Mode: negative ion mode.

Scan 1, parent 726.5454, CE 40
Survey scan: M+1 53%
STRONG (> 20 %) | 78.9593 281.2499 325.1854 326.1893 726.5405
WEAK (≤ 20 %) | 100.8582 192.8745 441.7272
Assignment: Assigned ions: 326.1893 C17H29NO3P-, 281.2499 C18H33O2-, 78.9593 O3P-. A weak lead: PE O-36:3, C41H78NO7P, [M-H]-. Eluted at 861 s.

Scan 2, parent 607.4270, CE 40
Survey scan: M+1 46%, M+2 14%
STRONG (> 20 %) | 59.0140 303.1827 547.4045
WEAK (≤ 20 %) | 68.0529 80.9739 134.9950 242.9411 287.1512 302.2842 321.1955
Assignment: Precursor loses C2H4O2 to 547.4045. Candidate ion formulas, none certain: C32H63O8S- 0.09. Eluted at 871 s.

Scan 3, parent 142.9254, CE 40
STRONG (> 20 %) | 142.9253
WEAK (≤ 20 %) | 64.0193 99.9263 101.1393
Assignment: Ion formula probably C3BrN2-. A better scan would help confirm this. Eluted at 861 s.

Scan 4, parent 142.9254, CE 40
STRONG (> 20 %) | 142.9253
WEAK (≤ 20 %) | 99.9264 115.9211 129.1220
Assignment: Ion formula probably C3BrN2-. A better scan would help confirm this. Eluted at 872 s.

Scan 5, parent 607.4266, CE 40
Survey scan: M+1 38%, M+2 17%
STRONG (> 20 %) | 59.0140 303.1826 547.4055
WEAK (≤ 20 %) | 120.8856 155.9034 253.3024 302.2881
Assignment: Precursor loses C2H4O2 to 547.4055. Eluted at 860 s.

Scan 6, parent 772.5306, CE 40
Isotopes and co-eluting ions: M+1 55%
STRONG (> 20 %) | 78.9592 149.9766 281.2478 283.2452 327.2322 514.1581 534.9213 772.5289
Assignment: Fragments: 327.2322 C15H36O5P-, 78.9592 O3P-. C45H75NO7P-; most likely C45H76NO7P as [M-H]-. No structure assigned. Eluted at 867 s.

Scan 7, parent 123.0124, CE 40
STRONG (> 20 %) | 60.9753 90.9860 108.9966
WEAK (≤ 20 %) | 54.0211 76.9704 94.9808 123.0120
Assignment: Precursor loses CH4O to 90.9860, C2H6O to 76.9704. Fragments: 108.9966 C2H5O3S-, 90.9860 C2H3O2S-, 76.9704 CHO2S-, 60.9753 CHOS-. Ion formula probably C3H7O3S-. Eluted at 869 s.

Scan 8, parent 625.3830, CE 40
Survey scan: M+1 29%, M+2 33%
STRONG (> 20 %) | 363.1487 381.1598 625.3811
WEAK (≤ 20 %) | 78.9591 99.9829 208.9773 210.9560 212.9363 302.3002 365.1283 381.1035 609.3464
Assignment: Candidate ion formulas, none certain: C33H58N2O5PS- 0.19. Eluted at 864 s.

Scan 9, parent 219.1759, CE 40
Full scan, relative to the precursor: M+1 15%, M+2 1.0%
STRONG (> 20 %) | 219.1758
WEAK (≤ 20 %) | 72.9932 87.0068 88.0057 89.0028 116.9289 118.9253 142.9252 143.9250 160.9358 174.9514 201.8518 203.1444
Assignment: The ion is C15H23O-. Eluted at 869 s.

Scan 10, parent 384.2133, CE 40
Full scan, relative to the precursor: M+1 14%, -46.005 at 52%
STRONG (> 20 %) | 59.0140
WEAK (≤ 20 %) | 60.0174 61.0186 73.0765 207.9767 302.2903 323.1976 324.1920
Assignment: Precursor loses C2H4O2 to 324.1920. Eluted at 870 s.

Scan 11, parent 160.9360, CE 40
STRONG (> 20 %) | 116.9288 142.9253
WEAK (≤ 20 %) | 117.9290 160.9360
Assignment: Reads as inorganic or metal-containing ion. Eluted at 867 s.

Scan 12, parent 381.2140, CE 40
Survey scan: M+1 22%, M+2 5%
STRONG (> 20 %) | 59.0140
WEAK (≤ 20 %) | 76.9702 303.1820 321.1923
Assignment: Precursor loses C2H4O2 to 321.1923. Ion formula probably C17H33O9-. A better scan would help confirm this. Eluted at 861 s.

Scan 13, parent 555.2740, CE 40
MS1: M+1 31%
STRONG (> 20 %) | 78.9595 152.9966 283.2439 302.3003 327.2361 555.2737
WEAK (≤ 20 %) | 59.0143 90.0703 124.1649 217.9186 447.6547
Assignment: The ion is C28H44O9P-. A better scan would help confirm this. Eluted at 859 s.

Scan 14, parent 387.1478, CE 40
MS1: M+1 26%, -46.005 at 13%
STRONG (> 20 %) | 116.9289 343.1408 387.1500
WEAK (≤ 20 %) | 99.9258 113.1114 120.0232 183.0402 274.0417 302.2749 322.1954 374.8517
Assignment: Reads as iron adduct ion (FeC17H31O6-). Eluted at 870 s.

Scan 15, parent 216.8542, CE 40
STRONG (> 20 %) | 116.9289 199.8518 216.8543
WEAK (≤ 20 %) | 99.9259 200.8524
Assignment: Reads as inorganic or metal-containing ion. Eluted at 863 s.

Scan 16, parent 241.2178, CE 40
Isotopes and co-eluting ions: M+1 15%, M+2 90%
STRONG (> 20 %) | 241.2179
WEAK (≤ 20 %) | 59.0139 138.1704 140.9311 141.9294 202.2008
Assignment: Ion formula probably C15H29O2-. Eluted at 868 s.

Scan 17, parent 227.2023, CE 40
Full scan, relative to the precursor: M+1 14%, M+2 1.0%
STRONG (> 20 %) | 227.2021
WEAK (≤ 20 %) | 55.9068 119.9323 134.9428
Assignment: Ion formula probably C14H27O2-. Eluted at 868 s.

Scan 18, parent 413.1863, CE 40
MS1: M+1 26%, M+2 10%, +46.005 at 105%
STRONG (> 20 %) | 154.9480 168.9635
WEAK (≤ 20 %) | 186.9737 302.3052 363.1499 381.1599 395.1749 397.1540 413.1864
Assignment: Candidate ion formulas, none certain: C17H33O9S- 0.10. Eluted at 862 s.

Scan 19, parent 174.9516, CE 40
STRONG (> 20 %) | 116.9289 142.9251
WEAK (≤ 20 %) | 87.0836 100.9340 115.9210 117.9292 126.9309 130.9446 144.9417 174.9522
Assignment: Reads as inorganic or metal-containing ion. Eluted at 864 s.

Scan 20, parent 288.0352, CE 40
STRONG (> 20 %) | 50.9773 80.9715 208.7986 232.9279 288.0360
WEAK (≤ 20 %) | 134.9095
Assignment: Reads as inorganic or metal-containing ion. Eluted at 866 s.

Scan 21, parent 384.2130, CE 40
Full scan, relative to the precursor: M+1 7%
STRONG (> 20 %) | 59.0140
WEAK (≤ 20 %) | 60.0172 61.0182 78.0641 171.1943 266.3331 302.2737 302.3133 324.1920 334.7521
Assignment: Precursor loses C2H4O2 to 324.1920. Eluted at 858 s.

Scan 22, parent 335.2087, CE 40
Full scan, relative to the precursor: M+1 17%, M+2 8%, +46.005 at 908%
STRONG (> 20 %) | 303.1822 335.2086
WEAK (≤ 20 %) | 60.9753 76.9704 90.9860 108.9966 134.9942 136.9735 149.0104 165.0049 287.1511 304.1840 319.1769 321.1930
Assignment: Precursor loses CH4O to 303.1822. Ion formula probably C16H31O7-. Another ion of the same compound would help confirm this. Eluted at 862 s.

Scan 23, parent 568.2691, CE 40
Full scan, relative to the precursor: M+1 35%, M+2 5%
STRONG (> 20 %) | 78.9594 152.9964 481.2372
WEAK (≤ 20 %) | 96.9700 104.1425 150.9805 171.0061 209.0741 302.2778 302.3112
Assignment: Peaks explained: 481.2372 C25H38O7P-, 152.9964 C3H6O5P-, 78.9594 O3P-. Probably LPS 22:6, C28H44NO9P, as [M-H]-. Eluted at 868 s.

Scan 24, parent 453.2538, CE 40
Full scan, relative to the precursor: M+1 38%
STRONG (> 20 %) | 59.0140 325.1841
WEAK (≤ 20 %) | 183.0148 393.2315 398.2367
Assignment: Precursor loses C2H4O2 to 393.2315. Eluted at 864 s.

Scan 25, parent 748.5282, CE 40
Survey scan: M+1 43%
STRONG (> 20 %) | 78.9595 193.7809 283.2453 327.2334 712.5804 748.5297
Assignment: C43H75NO7P-; most likely C43H76NO7P as [M-H]-. No structure assigned. A better scan would help confirm this. Eluted at 870 s.

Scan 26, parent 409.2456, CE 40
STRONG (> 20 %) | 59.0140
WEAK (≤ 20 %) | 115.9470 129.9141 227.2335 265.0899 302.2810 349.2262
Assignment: Ion formula probably C19H37O9-. A better scan would help confirm this. Eluted at 867 s.

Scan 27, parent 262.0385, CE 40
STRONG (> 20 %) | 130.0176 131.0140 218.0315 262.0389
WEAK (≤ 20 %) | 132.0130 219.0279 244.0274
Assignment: Reads as metal adduct ion. Eluted at 869 s.

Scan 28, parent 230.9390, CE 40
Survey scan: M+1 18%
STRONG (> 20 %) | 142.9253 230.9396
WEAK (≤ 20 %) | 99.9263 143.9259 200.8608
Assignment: Reads as inorganic or metal-containing ion. Eluted at 869 s.

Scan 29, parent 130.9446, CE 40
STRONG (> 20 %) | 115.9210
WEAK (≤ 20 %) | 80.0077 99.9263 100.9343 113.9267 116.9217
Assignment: Reads as inorganic or metal-containing ion. Eluted at 868 s.

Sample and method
Organism: Mus musculus
MS platform: Thermo Q Exactive HF hybrid Orbitrap
Study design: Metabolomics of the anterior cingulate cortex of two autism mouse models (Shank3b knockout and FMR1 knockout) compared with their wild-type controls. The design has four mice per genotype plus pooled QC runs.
Material: anterior cingulate cortex
Strain: FVB129 (wild-type control for FMR1)
Genotype: wild type
Sample: sample source: Anterior Cingulate Cortex; treatment: WT
Dataset: Metabolic analysis of Anterior Cingulate Cortex in two Autism Spectrum Disorder mouse models
